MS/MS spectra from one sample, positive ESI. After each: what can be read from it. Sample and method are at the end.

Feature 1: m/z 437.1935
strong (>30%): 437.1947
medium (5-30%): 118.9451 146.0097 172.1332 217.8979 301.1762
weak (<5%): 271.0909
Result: Composition C24H30NaO6+; not identified further. Another ion of the same compound would help confirm this. Retention 9.7 min.

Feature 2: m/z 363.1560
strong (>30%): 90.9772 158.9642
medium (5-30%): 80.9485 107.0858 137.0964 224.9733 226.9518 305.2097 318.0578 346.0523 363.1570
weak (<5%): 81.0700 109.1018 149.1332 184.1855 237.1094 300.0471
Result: By mass alone: 137.0964 C9H13O+, 107.0858 C8H11+. Formula: undetermined. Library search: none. Retention 10.1 min.

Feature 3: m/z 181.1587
strong (>30%): 181.1587 [C12H21O+ (precursor)]
medium (5-30%): 81.0706 [C6H9+ loss of C6H12O] 83.0497 [C5H7O+ loss of C7H14] 93.0705 [C7H9+ loss of C5H12O] 97.0653 [C6H9O+ loss of C6H12] 107.0858 [C8H11+ loss of C4H10O] 111.0807 [C7H11O+ loss of C5H10] 111.9687 116.9722 123.0807 [C8H11O+ loss of C4H10] 125.0963 [C8H13O+ loss of C4H8] 129.9794
weak (<5%): 79.0548 [C6H7+ loss of C6H14O] 95.0859 [C7H11+ loss of C5H10O] 97.1013 [C7H13+ loss of C5H8O] 121.1012 [C9H13+ loss of C3H8O] 135.0804 135.1173 [C10H15+ loss of C2H6O] 137.1327 [C10H17+ loss of C2H4O] 139.9632 139.9881 157.9735
Result: C12H21O+; most likely C12H20O as [M+H]+. No structure assigned. Retention 10.1 min.

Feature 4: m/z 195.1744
strong (>30%): 95.0494 [C6H7O+ loss of C7H16] 125.0963 [C8H13O+ loss of C5H10] 139.1118 [C9H15O+ loss of C4H8] 167.0702 167.0853 195.1744 [C13H23O+ (precursor)]
medium (5-30%): 89.0598 93.0703 [C7H9+ loss of C6H14O] 97.0650 [C6H9O+ loss of C7H14] 105.0337 107.0860 [C8H11+ loss of C5H12O] 109.1012 [C8H13+ loss of C5H10O] 111.0807 [C7H11O+ loss of C6H12] 121.1013 [C9H13+ loss of C4H10O] 123.0801 [C8H11O+ loss of C5H12] 135.1180 [C10H15+ loss of C3H8O] 149.0600 149.0966 152.0620 165.0695 166.0777 177.0696
Result: C13H23O+; most likely C13H22O as [M+H]+. No structure assigned. Retention 10.2 min.

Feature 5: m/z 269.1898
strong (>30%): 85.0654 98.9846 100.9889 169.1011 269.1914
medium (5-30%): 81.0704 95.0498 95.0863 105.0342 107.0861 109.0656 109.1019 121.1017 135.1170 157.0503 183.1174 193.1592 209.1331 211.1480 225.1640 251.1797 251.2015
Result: Neutral losses: H2O to 251.1797. By mass alone: 135.1170 C10H15+, 121.1017 C9H13+, 109.1019 C8H13+, 109.0656 C7H9O+, 107.0861 C8H11+, 95.0863 C7H11+, 95.0498 C6H7O+, 85.0654 C5H9O+, 81.0704 C6H9+. Formula: undetermined. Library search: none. Retention 10.2 min.

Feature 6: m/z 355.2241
strong (>30%): 95.0862 [C7H11+] 109.1015 [C8H13+] 151.1483 [C11H19+]
medium (5-30%): 81.0705 [C6H9+] 83.0861 [C6H11+] 97.1016 [C7H13+] 107.0858 [C8H11+] 111.1170 [C8H15+] 119.0858 [C9H11+] 121.1014 [C9H13+] 123.1171 [C9H15+] 125.0965 [C8H13O+] 127.1120 [C8H15O+] 135.1172 [C10H15+] 137.1323 [C10H17+] 143.1070 [C8H15O2+] 149.1326 [C11H17+] 163.1483 [C12H19+ loss of C4H17O6P] 171.1016 [C9H15O3+ loss of C7H21O3P] 199.0737 [C6H16O5P+ loss of C10H20O] 291.2691 296.2943
Result: C16H36O6P+; most likely C16H35O6P as [M+H]+. No structure assigned. Retention 10.4 min.
Structure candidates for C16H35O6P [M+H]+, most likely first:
CCCCOCCOP(=O)(OCCCC)OCCOCCCC (in silico) 0.21
something else 0.79

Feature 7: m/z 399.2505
strong (>30%): 199.0729 [C6H16O5P+] 299.1616
medium (5-30%): 83.0861 [C6H11+] 98.9846 [H4O4P+] 101.0965 [C6H13O+] 124.9999 [C2H6O4P+] 143.0104 [C2H8O5P+] 399.2505 [C18H40O7P+ (precursor)]
weak (<5%): 225.0885 243.0990
Result: [M+H]+ of C18H39O7P, probably Tri(butoxyethyl)phosphate, CCCCOCCOP(=O)(OCCOCCCC)OCCOCCCC. Retention 10.4 min.
Structure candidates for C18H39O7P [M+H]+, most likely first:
Tri(butoxyethyl)phosphate, CCCCOCCOP(=O)(OCCOCCCC)OCCOCCCC 0.90
something else 0.10

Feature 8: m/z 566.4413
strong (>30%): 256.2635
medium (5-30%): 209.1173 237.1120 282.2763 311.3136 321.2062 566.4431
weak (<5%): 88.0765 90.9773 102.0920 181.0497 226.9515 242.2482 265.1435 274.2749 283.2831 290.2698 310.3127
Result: Tentative formulas, best first: C33H60NO6+ (score 0.74, explains 59%). Assuming C33H60NO6+: main product ions: 321.2062 C19H29O4+, 256.2635 C16H34NO+, 237.1120 C13H17O4+, 209.1173 C12H17O3+. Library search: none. Retention 10.5 min.

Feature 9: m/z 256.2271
strong (>30%): 144.1385 [C8H18NO+ loss of C7H12O]
medium (5-30%): 81.0704 [C6H9+ loss of C9H21NO2] 167.9933 173.1736 203.0760 215.2200
weak (<5%): 81.0791 95.0863 [C7H11+ loss of C8H19NO2] 167.1358
Result: C15H30NO2+; most likely C15H29NO2 as [M+H]+. No structure assigned. Retention 10.6 min.

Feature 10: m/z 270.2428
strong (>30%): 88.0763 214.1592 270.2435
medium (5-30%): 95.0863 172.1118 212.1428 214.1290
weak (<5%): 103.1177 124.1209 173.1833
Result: Composition C16H32NO2+; not identified further. Retention 10.6 min.

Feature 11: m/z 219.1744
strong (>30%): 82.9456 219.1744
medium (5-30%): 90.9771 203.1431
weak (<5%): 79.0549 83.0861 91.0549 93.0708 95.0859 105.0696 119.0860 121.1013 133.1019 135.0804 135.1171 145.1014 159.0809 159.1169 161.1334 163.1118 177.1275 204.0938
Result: Composition C15H23O+; not identified further. Retention 10.6 min.

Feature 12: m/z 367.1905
strong (>30%): 219.1171 [C17H15+ loss of C6H12O4]
medium (5-30%): 81.0705 [C6H9+] 91.0549 [C7H7+] 95.0860 [C7H11+] 97.1014 [C7H13+] 105.0338 [C7H5O+] 105.0704 [C8H9+] 107.0859 [C8H11+] 109.1018 [C8H13+] 119.0860 [C9H11+] 121.1012 [C9H13+] 123.1169 [C9H15+] 149.1331 [C11H17+] 204.0939 205.1020 [C16H13+ loss of C7H14O4] 209.1174 [C12H17O3+ loss of C11H10O] 229.1017 233.0587 237.1115 237.1494 [C14H21O3+ loss of C9H6O] 247.1124 [C18H15O+ loss of C5H12O3] 331.2619
Result: Tentative composition C23H27O4+. Retention 10.7 min.

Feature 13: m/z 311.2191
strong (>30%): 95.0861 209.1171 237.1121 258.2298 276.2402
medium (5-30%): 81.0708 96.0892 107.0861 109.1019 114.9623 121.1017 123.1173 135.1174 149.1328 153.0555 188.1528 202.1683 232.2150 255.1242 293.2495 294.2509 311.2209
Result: By mass alone: 109.1019 C8H13+, 107.0861 C8H11+, 95.0861 C7H11+. Formula: undetermined. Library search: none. Retention 10.8 min.

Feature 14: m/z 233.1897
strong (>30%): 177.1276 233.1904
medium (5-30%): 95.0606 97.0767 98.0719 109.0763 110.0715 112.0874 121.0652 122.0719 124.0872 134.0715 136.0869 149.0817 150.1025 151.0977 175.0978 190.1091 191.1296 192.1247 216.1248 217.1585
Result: Tentative composition C16H25O+. Retention 11.2 min.

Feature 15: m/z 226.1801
strong (>30%): 81.0706 [C6H9+ loss of C7H15NO2] 93.0704 [C7H9+ loss of C6H15NO2] 95.0861 [C7H11+ loss of C6H13NO2] 107.0860 [C8H11+ loss of C5H13NO2] 114.9566 115.9645 116.9722 117.9801 131.0858 [C10H11+ loss of C3H13NO2] 161.9697 163.1482 [C12H19+ loss of CH5NO2] 173.1327 [C13H17+ loss of 2 H2O + NH3]
medium (5-30%): 79.0549 [C6H7+ loss of C7H17NO2] 91.0550 [C7H7+ loss of C6H17NO2] 121.1016 [C9H13+ loss of C4H11NO2] 143.9594 147.1171 [C11H15+ loss of C2H9NO2] 149.1327 [C11H17+ loss of C2H7NO2] 185.0826 191.1428 [C13H19O+ loss of H2O + NH3] 209.1533 [C13H21O2+ loss of NH3] 226.1803 [C13H24NO2+ (precursor)]
Result: C13H24NO2+; most likely C13H23NO2 as [M+H]+. No structure assigned. Retention 11.3 min.

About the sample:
Mass spectrometer: Q Exactive
Run details: run type: blank
Data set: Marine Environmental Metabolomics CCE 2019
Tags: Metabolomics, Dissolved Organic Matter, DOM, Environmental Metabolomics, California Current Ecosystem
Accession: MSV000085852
